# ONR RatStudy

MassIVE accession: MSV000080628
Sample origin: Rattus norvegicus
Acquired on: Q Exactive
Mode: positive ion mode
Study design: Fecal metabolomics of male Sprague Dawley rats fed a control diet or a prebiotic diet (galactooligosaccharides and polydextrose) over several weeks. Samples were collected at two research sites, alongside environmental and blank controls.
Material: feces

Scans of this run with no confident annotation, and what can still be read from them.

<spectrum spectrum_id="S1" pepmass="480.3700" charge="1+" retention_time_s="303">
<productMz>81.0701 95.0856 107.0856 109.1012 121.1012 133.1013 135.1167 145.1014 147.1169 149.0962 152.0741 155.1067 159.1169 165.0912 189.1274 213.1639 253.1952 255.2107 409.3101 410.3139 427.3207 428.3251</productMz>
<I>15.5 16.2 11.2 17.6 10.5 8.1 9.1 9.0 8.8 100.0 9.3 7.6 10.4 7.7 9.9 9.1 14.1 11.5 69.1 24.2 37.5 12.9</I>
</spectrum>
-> Likely formula C28H46O5 ([M+NH4]+, ion C28H50NO5+). This scan alone may not settle the call. Confidence 0.74.
Peak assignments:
  427.3207: C28H43O3+ (loss of 2 H2O + NH3)
  409.3101: C28H41O2+ (loss of H9NO3)
  255.2107: C19H27+
  253.1952: C19H25+
  213.1639: C16H21+
  189.1274: C13H17O+
  165.0912: C10H13O2+
  159.1169: C12H15+
  155.1067: C9H15O2+
  149.0962: C10H13O+
  147.1169: C11H15+
  145.1014: C11H13+
  135.1167: C10H15+
  133.1013: C10H13+
  109.1012: C8H13+
  107.0856: C8H11+
  95.0856: C7H11+
  81.0701: C6H9+

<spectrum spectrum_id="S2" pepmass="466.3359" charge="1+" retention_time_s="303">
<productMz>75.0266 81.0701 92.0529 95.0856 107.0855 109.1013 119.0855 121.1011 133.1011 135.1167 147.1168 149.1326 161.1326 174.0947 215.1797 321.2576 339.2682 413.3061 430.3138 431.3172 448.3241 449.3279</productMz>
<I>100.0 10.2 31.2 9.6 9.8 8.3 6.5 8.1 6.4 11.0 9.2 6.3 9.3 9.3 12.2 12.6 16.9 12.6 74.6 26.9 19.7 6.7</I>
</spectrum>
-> Tentatively CSCCNC(=O)CCC(C)C1CCC2C3CCC4CC(O)CCC4(C)C3CC(O)C12C or a related isomer (C27H47NO3S, [M+H]+). Class: Steroids and steroid derivatives. Confidence 0.52.
Chance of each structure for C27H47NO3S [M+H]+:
  CSCCNC(=O)CCC(C)C1CCC2C3CCC4CC(O)CCC4(C)C3CC(O)C12C, p=0.43
  CSCCNC(=O)CCC(C)C1CCC2C3C(O)CC4CC(O)CCC4(C)C3CCC12C, p=0.19
  other, p=0.38
Peak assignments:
  448.3241: C27H46NO2S+ (loss of H2O)
  430.3138: C27H44NOS+ (loss of 2 H2O)
  413.3061: C24H45O3S+ (loss of C3H3N)
  339.2682: C24H35O+
  321.2576: C24H33+
  215.1797: C16H23+
  174.0947: C8H16NOS+
  161.1326: C12H17+
  149.1326: C11H17+
  147.1168: C11H15+
  135.1167: C10H15+
  133.1011: C10H13+
  119.0855: C9H11+
  109.1013: C8H13+
  107.0855: C8H11+
  95.0856: C7H11+
  92.0529: C3H10NS+
  81.0701: C6H9+
  75.0266: C3H7S+

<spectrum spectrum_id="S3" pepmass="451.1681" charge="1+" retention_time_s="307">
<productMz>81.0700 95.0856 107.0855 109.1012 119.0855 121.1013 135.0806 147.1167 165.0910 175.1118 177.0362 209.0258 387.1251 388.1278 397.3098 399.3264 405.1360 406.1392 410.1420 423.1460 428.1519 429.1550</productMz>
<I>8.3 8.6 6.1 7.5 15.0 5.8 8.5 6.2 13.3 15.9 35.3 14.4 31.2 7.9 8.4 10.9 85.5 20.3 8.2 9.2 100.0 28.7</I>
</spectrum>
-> By mass alone: 147.1167 C11H15+, 119.0855 C9H11+, 109.1012 C8H13+, 107.0855 C8H11+, 95.0856 C7H11+, 81.0700 C6H9+.

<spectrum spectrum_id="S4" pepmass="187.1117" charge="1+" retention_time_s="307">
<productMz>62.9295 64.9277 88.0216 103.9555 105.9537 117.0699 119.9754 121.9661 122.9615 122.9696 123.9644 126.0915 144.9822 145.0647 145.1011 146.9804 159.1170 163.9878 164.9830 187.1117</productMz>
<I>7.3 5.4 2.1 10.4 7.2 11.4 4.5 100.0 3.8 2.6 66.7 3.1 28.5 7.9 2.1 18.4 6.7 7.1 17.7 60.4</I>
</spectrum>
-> Ion formula probably C13H15O+. The call may need more than this one scan. Some main peaks are unassigned, so the spectrum may be mixed.

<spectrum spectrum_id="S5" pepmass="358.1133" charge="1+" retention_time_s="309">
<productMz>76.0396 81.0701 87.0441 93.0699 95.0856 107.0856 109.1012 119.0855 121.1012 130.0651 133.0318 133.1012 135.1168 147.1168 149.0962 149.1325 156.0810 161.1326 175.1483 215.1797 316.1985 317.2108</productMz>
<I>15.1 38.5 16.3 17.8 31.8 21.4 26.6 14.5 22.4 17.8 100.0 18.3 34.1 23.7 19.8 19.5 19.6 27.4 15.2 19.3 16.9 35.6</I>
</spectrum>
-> By mass alone: 161.1326 C12H17+, 156.0810 C11H10N+, 149.1325 C11H17+, 147.1168 C11H15+, 135.1168 C10H15+, 133.1012 C10H13+, 130.0651 C9H8N+, 119.0855 C9H11+, 109.1012 C8H13+, 107.0856 C8H11+, 95.0856 C7H11+, 93.0699 C7H9+, 87.0441 C4H7O2+, 81.0701 C6H9+, 76.0396 C2H6NO2+.

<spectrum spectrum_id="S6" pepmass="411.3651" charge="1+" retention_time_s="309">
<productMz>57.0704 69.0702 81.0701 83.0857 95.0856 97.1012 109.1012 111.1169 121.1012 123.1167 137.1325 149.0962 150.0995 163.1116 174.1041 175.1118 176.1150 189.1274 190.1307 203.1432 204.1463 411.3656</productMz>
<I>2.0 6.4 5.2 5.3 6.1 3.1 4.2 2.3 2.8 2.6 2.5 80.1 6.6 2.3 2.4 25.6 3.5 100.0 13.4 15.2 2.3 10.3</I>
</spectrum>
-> Tentatively CC(C)=CCCC(C)CCCC(C)=CCCC1(C)CCc2cc(C)c(C)c(C)c2O1 or a related isomer (C29H46O, [M+H]+). Class: Prenol lipids. Confidence 0.51.
Chance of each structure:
  CC(C)=CCCC(C)CCCC(C)=CCCC1(C)CCc2cc(C)c(C)c(C)c2O1 as [M+H]+, p=0.09
  CC(C)=CCCC(C)CCCC(C)CCCC1(C)CCc2c(C)c(O)c(C)c(C)c2O1 as [M+H-H2O]+, p=0.06
  CC(C)=CCCC(C)CCCC(C)=CCCC1(C)CCc2c(C)cc(C)c(C)c2O1 as [M+H]+ (in silico), p=0.03
  other, p=0.82
Peak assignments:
  411.3656: C29H47O+ precursor
  203.1432: C14H19O+
  189.1274: C13H17O+
  175.1118: C12H15O+
  149.0962: C10H13O+
  109.1012: C8H13+
  95.0856: C7H11+
  83.0857: C6H11+
  81.0701: C6H9+
  69.0702: C5H9+

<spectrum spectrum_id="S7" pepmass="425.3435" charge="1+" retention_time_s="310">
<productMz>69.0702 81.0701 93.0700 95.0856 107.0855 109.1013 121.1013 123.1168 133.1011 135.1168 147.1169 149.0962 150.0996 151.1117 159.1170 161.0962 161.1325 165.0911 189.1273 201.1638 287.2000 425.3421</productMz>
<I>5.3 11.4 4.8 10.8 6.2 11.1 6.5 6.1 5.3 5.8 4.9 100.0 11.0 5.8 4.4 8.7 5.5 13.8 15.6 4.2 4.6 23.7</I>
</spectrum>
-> Tentatively alpha-Tocotrienol, CC(C)=CCCC(C)=CCCC(C)=CCCC1(C)CCc2c(C)c(O)c(C)c(C)c2O1 or a related isomer (C29H44O2, [M+H]+). Class: Prenol lipids. Confidence 0.51.
Chance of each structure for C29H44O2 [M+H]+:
  alpha-Tocotrienol, CC(C)=CCCC(C)=CCCC(C)=CCCC1(C)CCc2c(C)c(O)c(C)c(C)c2O1, p=0.31
  CC(=CCCC(C)=CCCC(C)=CCCC1(C)CCc2c(C)cc(C)c(C)c2O1)CO (in silico), p=0.06
  CC(C)C1=C2C3CCC4C(C)(CCC5C(C)(C)CCCC54C)C3CCC2(C=O)CC1=O, p=0.03
  other, p=0.60
Peak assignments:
  425.3421: C29H45O2+ precursor
  287.2000: C19H27O2+
  201.1638: C15H21+
  189.1273: C13H17O+
  165.0911: C10H13O2+
  161.1325: C12H17+
  161.0962: C11H13O+
  159.1170: C12H15+
  151.1117: C10H15O+
  149.0962: C10H13O+
  147.1169: C11H15+
  135.1168: C10H15+
  133.1011: C10H13+
  123.1168: C9H15+
  109.1013: C8H13+
  107.0855: C8H11+
  95.0856: C7H11+
  93.0700: C7H9+
  81.0701: C6H9+
  69.0702: C5H9+

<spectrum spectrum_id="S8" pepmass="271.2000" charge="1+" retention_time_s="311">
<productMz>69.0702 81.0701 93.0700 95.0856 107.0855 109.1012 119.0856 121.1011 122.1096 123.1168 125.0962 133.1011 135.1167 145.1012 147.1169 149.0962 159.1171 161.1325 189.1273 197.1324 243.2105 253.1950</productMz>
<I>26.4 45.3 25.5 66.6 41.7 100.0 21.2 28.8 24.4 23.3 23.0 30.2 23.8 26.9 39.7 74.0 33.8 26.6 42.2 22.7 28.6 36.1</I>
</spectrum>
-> By mass alone: 135.1167 C10H15+, 123.1168 C9H15+, 109.1012 C8H13+, 107.0855 C8H11+, 95.0856 C7H11+, 93.0700 C7H9+, 81.0701 C6H9+, 69.0702 C5H9+. Ranked ion formulas (unconfirmed): C14H27N2O3+ (score 0.11, explains 91%).

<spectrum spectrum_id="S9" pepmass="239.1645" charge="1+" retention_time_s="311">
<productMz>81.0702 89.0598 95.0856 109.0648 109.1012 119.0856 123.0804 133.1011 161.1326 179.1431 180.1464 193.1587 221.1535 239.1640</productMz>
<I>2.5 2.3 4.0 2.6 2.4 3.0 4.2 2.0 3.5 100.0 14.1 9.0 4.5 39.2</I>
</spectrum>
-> Tentatively 3,4-Dimethyl-5-pentyl-2-furanpropanoic acid, CCCCCc1oc(CCC(=O)O)c(C)c1C or a related isomer (C14H22O3, [M+H]+). Confidence 0.55.
Chance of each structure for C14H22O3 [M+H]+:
  3,4-Dimethyl-5-pentyl-2-furanpropanoic acid, CCCCCc1oc(CCC(=O)O)c(C)c1C, p=0.43
  other, p=0.57
Peak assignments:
  239.1640: C14H23O3+ precursor
  221.1535: C14H21O2+ (loss of H2O)
  193.1587: C13H21O+ (loss of CH2O2)
  179.1431: C12H19O+ (loss of C2H4O2)
  123.0804: C8H11O+

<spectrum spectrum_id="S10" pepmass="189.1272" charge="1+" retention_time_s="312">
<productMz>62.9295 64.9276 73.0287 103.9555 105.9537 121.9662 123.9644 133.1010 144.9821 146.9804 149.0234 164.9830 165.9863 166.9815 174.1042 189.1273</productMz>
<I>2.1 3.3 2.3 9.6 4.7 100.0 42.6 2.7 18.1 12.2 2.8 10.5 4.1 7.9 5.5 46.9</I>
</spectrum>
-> Ion formula C13H17O+; adduct and structure open. This scan alone may not settle the call. Some main peaks are unassigned, so the spectrum may be mixed.

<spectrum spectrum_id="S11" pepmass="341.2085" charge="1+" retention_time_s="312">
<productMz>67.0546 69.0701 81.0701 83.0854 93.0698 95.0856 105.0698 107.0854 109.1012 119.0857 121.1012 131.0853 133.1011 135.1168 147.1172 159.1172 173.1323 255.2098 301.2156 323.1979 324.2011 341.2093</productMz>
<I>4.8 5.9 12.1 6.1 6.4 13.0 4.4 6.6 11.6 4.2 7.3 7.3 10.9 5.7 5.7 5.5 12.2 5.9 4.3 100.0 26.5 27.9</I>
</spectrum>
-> Likely formula C20H30O3 ([M+Na]+, ion C20H30NaO3+). Confidence 0.81.
Chance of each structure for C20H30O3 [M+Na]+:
  12-Hydroxyabietic acid, CC(C)C1=CC2=CCC3C(C)(C(=O)O)CCCC3(C)C2CC1O, p=0.06
  (Ent-7alpha)-7-Hydroxy-8(14),15-pimaradien-19-oic acid, C=CC1(C)C=C2C(O)CC3C(C)(C(=O)O)CCCC3(C)C2CC1, p=0.06
  other, p=0.88
Peak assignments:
  341.2093: C20H30NaO3+ precursor
  323.1979: C20H28NaO2+ (loss of H2O)
  173.1323: C13H17+
  159.1172: C12H15+
  147.1172: C11H15+
  135.1168: C10H15+
  133.1011: C10H13+
  131.0853: C10H11+
  119.0857: C9H11+
  109.1012: C8H13+
  107.0854: C8H11+
  105.0698: C8H9+
  95.0856: C7H11+
  93.0698: C7H9+
  83.0854: C6H11+
  81.0701: C6H9+
  69.0701: C5H9+
  67.0546: C5H7+

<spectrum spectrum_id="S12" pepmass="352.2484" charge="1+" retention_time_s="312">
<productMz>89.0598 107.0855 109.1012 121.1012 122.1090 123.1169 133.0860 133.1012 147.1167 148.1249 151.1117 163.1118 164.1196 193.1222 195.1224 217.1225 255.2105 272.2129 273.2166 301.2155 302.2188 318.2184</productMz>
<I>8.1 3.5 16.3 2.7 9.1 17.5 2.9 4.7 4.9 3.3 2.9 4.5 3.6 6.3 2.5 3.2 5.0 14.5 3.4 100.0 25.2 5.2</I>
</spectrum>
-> Ion formula probably C20H34NO4+.

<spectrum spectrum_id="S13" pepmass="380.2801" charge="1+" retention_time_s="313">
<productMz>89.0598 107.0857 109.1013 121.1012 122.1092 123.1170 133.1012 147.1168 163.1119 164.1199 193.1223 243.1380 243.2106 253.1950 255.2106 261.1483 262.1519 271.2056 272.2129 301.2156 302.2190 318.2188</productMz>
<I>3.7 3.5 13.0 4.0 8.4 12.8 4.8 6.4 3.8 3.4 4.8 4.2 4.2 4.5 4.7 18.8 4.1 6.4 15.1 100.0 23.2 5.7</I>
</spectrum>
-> Likely formula C22H34O4 ([M+NH4]+, ion C22H38NO4+). Class: Prenol lipids. Confidence 0.82.
Peak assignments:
  301.2156: C20H29O2+ (loss of C2H9NO2)
  272.2129: C19H28O+•
  271.2056: C19H27O+
  255.2106: C19H27+
  253.1950: C19H25+
  243.2106: C18H27+
  193.1223: C12H17O2+
  147.1168: C11H15+
  133.1012: C10H13+
  123.1170: C9H15+
  109.1013: C8H13+

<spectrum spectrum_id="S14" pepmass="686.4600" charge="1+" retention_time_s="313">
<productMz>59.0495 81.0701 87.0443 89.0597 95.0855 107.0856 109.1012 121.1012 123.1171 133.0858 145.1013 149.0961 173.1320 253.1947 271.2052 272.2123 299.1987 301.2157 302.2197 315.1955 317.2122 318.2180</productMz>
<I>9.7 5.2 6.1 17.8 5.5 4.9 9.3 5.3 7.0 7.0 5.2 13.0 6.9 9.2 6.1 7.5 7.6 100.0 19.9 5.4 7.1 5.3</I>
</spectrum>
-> By mass alone: 145.1013 C11H13+, 123.1171 C9H15+, 109.1012 C8H13+, 95.0855 C7H11+, 89.0597 C4H9O2+, 87.0443 C4H7O2+, 81.0701 C6H9+, 59.0495 C3H7O+. Ranked ion formulas (unconfirmed): C40H64NO8+ (score 0.15, explains 93%).

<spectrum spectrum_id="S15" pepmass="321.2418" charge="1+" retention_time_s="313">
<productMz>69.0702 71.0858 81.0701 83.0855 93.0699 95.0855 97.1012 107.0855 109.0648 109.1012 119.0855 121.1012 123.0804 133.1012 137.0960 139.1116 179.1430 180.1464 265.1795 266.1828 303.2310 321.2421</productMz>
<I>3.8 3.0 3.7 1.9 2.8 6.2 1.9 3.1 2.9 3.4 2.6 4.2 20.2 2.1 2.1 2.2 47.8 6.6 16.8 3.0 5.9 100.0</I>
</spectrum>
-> Tentatively the lipid FA 20:4;O (C20H32O3, [M+H]+). Confidence 0.53.
Peak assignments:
  321.2421: C20H33O3+ precursor
  303.2310: C20H31O2+ (loss of H2O)
  265.1795: C16H25O3+ (loss of C4H8)
  179.1430: C12H19O+
  139.1116: C9H15O+
  137.0960: C9H13O+
  133.1012: C10H13+
  123.0804: C8H11O+
  119.0855: C9H11+
  109.1012: C8H13+
  109.0648: C7H9O+
  107.0855: C8H11+
  97.1012: C7H13+
  95.0855: C7H11+
  93.0699: C7H9+
  81.0701: C6H9+
  71.0858: C5H11+
  69.0702: C5H9+

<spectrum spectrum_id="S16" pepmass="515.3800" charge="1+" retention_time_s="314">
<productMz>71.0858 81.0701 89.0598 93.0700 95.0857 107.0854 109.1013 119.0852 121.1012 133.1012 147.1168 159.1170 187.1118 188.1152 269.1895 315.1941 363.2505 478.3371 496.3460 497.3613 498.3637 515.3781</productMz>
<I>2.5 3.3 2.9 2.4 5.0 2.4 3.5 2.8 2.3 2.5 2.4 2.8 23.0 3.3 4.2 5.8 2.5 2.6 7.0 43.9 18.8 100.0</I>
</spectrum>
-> By mass alone: 159.1170 C12H15+, 147.1168 C11H15+, 133.1012 C10H13+, 119.0852 C9H11+, 109.1013 C8H13+, 107.0854 C8H11+, 95.0857 C7H11+, 93.0700 C7H9+, 89.0598 C4H9O2+, 81.0701 C6H9+, 71.0858 C5H11+.

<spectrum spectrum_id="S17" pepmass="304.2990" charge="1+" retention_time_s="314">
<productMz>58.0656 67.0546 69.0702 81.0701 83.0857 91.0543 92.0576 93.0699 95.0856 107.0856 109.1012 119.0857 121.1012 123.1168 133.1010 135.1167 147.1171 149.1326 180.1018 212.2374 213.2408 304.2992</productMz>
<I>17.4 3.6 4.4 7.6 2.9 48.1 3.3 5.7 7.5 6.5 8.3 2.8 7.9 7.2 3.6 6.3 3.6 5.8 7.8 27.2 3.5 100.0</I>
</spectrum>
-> Ion formula probably C21H38N+. This scan alone may not settle the call. Confidence 0.83.
Chance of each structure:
  Benzododecinium, CCCCCCCCCCCC[N+](C)(C)Cc1ccccc1 as [M]+, p=0.08
  CCC1CCC2C3CCC4CC(N)CCC4(C)C3CCC12C as [M+H]+, p=0.03
  other, p=0.89
Peak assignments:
  304.2992: C21H38N+ precursor
  212.2374: C14H30N+ (loss of C7H8)
  149.1326: C11H17+
  147.1171: C11H15+
  135.1167: C10H15+
  133.1010: C10H13+
  123.1168: C9H15+
  119.0857: C9H11+
  109.1012: C8H13+
  107.0856: C8H11+
  95.0856: C7H11+
  93.0699: C7H9+
  91.0543: C7H7+
  83.0857: C6H11+
  81.0701: C6H9+
  69.0702: C5H9+
  67.0546: C5H7+
  58.0656: C3H8N+

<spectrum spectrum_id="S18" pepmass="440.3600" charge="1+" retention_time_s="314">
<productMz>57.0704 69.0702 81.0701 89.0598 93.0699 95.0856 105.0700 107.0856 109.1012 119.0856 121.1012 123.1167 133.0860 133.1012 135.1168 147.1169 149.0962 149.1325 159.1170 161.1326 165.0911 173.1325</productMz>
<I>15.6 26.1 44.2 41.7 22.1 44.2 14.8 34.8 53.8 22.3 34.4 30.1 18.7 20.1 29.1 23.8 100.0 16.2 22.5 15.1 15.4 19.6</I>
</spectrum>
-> Likely formula C22H46O7 ([M+NH4]+, ion C22H50NO7+). Class: Organooxygen compounds. This scan alone may not settle the call. Confidence 0.88.
Chance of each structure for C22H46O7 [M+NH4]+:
  CCCCCCCCCCOCCOCCOCCOCCOCCOCCO, p=0.37
  CC(C)CCCCCCCOCCOCCOCCOCCOCCOCCO, p=0.05
  other, p=0.58
Peak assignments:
  173.1325: C13H17+
  165.0911: C10H13O2+
  161.1326: C12H17+
  159.1170: C12H15+
  149.1325: C11H17+
  149.0962: C10H13O+
  147.1169: C11H15+
  135.1168: C10H15+
  133.1012: C10H13+
  133.0860: C6H13O3+
  123.1167: C9H15+
  119.0856: C9H11+
  109.1012: C8H13+
  107.0856: C8H11+
  105.0700: C8H9+
  95.0856: C7H11+
  93.0699: C7H9+
  89.0598: C4H9O2+
  81.0701: C6H9+
  69.0702: C5H9+
  57.0704: C4H9+

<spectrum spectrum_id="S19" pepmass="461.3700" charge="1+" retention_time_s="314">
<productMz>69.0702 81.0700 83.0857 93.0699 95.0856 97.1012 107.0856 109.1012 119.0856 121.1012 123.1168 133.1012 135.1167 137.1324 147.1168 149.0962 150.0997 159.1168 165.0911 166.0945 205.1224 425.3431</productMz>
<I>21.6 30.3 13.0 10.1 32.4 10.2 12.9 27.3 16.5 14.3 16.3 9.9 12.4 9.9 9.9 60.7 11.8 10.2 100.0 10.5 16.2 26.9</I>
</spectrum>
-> By mass alone: 159.1168 C12H15+, 147.1168 C11H15+, 137.1324 C10H17+, 135.1167 C10H15+, 133.1012 C10H13+, 123.1168 C9H15+, 119.0856 C9H11+, 109.1012 C8H13+, 107.0856 C8H11+, 97.1012 C7H13+, 95.0856 C7H11+, 93.0699 C7H9+, 83.0857 C6H11+, 81.0700 C6H9+, 69.0702 C5H9+.

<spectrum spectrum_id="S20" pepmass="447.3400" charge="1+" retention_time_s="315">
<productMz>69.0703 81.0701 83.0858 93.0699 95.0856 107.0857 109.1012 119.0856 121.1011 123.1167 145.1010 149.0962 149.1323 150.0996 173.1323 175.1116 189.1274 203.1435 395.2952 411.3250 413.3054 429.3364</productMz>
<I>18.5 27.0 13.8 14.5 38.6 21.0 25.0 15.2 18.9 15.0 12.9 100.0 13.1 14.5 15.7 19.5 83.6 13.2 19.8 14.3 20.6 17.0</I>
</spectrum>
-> By mass alone: 173.1323 C13H17+, 149.1323 C11H17+, 145.1010 C11H13+, 123.1167 C9H15+, 119.0856 C9H11+, 109.1012 C8H13+, 107.0857 C8H11+, 95.0856 C7H11+, 93.0699 C7H9+, 83.0858 C6H11+, 81.0701 C6H9+, 69.0703 C5H9+.

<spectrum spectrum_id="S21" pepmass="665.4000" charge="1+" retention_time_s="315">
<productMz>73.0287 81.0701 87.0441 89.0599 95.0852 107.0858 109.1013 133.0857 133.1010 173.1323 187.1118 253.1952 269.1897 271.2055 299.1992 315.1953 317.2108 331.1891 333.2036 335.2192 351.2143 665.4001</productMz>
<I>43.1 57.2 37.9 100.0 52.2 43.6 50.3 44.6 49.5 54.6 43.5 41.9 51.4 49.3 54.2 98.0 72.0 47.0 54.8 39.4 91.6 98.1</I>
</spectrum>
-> The ion at 333.2036 would be the monomer if this is a proton-bound dimer. By mass alone: 173.1323 C13H17+, 133.1010 C10H13+, 109.1013 C8H13+, 107.0858 C8H11+, 95.0852 C7H11+, 89.0599 C4H9O2+, 87.0441 C4H7O2+, 81.0701 C6H9+, 73.0287 C3H5O2+.

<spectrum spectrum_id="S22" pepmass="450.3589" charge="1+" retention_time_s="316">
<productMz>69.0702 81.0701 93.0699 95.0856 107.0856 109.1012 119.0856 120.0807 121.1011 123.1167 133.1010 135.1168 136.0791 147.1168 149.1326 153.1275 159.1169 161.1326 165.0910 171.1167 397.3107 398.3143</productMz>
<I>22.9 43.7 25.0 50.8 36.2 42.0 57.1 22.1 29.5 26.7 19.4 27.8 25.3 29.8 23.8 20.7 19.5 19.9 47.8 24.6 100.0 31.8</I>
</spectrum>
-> Ion formula probably C27H48NO4+. Confidence 0.61.
Peak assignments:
  397.3107: C27H41O2+ (loss of 2 H2O + NH3)
  171.1167: C13H15+
  165.0910: C10H13O2+
  161.1326: C12H17+
  159.1169: C12H15+
  153.1275: C10H17O+
  149.1326: C11H17+
  147.1168: C11H15+
  135.1168: C10H15+
  133.1010: C10H13+
  123.1167: C9H15+
  119.0856: C9H11+
  109.1012: C8H13+
  107.0856: C8H11+
  95.0856: C7H11+
  93.0699: C7H9+
  81.0701: C6H9+
  69.0702: C5H9+
